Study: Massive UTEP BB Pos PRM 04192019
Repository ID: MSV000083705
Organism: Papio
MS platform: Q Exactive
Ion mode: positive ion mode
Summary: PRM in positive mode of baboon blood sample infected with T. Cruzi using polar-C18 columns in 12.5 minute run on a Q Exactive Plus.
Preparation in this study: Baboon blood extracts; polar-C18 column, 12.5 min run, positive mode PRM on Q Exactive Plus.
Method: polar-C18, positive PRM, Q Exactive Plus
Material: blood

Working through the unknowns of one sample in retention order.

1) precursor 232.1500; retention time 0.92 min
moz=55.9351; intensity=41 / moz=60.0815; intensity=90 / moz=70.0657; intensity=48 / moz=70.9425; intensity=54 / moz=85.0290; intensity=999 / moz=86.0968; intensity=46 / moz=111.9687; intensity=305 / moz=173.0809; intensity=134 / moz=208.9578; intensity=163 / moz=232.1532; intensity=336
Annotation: Fragments with one fitting formula: 60.0815 C3H10N+. Formula: undetermined. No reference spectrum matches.

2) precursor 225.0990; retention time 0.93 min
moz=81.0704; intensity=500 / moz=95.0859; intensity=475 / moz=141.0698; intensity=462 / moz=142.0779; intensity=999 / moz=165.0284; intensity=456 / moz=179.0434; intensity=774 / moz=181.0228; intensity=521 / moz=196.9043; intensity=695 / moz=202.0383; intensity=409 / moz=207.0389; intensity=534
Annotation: Fragments with one fitting formula: 95.0859 C7H11+, 81.0704 C6H9+. Formula: undetermined. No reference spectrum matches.

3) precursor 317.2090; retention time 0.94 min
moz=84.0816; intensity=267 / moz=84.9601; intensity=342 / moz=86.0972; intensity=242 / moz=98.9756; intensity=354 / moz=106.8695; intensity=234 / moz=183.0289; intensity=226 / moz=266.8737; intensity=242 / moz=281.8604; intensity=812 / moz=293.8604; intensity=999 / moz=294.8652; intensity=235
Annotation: Tentative composition C15H29N2O5+. This scan alone may not settle the call.

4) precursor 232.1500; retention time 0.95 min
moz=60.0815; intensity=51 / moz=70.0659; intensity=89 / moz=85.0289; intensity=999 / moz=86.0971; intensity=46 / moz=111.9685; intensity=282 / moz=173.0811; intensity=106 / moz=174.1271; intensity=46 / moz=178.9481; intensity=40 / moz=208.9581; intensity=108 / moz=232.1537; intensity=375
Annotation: Fragments with one fitting formula: 70.0659 C4H8N+, 60.0815 C3H10N+. Formula: undetermined. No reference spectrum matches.

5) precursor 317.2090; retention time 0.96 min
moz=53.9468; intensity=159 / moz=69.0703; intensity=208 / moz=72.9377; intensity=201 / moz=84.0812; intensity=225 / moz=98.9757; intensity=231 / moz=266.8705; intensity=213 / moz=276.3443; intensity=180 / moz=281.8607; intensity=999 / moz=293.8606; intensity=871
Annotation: Tentative composition C15H29N2O5+. This scan alone may not settle the call.

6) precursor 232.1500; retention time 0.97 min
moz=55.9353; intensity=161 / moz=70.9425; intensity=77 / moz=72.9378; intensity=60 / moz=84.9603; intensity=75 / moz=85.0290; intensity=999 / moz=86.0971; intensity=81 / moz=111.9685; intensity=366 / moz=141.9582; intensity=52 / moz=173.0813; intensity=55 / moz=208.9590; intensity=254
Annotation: Fragments with one fitting formula: 86.0971 C5H12N+. Formula: undetermined. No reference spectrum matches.

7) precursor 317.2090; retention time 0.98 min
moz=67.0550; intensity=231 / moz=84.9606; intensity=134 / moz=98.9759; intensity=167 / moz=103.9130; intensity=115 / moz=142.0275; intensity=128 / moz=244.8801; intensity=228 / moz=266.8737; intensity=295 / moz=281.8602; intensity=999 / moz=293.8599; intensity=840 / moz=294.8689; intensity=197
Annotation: Tentative composition C15H29N2O5+. This scan alone may not settle the call.

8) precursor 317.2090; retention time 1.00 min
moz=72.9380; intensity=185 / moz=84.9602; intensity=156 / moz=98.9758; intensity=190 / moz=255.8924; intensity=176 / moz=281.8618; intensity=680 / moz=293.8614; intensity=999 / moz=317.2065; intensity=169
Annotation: Tentative composition C15H29N2O5+. This scan alone may not settle the call.
